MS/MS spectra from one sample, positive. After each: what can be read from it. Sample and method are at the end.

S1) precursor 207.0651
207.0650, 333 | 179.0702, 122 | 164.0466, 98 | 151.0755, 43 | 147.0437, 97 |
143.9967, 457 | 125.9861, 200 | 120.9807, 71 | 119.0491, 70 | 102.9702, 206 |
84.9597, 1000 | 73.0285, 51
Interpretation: Reads as calcium adduct ion (CaC5H15N2O4+). Retention 179 s.

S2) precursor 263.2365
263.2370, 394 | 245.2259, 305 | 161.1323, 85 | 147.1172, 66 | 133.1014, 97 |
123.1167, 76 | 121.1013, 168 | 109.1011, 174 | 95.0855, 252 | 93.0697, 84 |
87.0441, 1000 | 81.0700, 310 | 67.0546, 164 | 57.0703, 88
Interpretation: Main product ions: 245.2259 C18H29+, 81.0700 C6H9+. Composition C18H31O+; not identified further. Retention 249 s.

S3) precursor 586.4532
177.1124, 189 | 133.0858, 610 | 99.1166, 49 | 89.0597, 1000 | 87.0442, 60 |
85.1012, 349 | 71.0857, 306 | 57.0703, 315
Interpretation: Peaks explained: 89.0597 C4H9O2+, 85.1012 C6H13+. Tentatively CCCCCCCCCCCOCCOCCOCCOCCOCCOCCOCCOCCOCCO or a related isomer (C29H60O10, [M+NH4]+). Retention 268 s.
Candidates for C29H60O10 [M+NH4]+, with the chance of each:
  CCCCCCCCCCCOCCOCCOCCOCCOCCOCCOCCOCCOCCO 0.60
  other 0.40

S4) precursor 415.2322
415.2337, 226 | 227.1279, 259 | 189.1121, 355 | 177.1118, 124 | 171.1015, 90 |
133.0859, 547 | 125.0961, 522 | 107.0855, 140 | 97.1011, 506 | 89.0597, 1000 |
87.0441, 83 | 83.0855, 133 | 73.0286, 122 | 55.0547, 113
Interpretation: Composition C21H35O8+; not identified further. A better scan would help confirm this. Retention 191 s.

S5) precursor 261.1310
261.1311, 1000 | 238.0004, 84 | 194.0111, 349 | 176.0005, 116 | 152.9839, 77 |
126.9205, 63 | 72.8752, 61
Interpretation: Composition C10H22NaO6+; not identified further. This ion alone may not settle the call. Retention 378 s.

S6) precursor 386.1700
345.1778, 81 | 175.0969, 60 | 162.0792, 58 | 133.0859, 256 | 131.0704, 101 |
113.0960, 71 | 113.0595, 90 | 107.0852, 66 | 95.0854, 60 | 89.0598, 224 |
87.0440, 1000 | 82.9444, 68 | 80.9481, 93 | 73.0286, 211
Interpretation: Peaks explained: 131.0704 C6H11O3+, 87.0440 C4H7O2+, 73.0286 C3H5O2+. Tentative composition C20H24N3O5+. Retention 259 s.

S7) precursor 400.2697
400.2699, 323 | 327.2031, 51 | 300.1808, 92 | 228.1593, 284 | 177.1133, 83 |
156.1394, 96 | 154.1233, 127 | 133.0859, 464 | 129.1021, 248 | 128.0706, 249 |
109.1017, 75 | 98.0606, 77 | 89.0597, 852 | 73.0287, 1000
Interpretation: Tentative formulas, best first: C21H38NO6+ (86% of fragment height). The first would be C21H37NO6 as [M+H]+. Low-mass fragments fit 154.1233 C9H16NO+, 109.1017 C8H13+, 98.0606 C5H8NO+, 89.0597 C4H9O2+, 73.0287 C3H5O2+. Often a marker: 89.0597 (polyethylene glycol unit); isomers are possible. Retention 227 s.

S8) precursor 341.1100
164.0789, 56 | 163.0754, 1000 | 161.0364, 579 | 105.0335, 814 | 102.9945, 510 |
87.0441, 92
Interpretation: Tentative formulas, best first: C11H22N2O8P+ (97% of fragment height). Low-mass fragments fit 87.0441 C4H7O2+. Retention 259 s.

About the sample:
Source given for the study: environmental samples
Mass spectrometer: Q Exactive
Preparation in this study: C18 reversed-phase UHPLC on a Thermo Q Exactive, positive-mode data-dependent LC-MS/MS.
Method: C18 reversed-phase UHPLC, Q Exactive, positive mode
Study: EMP 500 Metabolomics
MassIVE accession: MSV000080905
